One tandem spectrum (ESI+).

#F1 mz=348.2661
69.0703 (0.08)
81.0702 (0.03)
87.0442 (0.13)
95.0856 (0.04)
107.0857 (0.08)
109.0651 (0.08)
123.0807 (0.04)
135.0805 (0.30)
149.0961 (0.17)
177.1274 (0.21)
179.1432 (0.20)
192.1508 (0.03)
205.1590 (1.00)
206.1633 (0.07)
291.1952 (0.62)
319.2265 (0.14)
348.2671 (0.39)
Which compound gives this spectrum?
Fragments with one fitting formula: 107.0857 C8H11+, 87.0442 C4H7O2+, 69.0703 C5H9+. Observed at 5.7 min.

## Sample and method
Source given for the study: environmental samples
Instrument: Q Exactive
Preparation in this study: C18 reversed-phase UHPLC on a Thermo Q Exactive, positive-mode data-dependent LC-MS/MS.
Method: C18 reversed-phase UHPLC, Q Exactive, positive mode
Study: EMP 500 Metabolomics
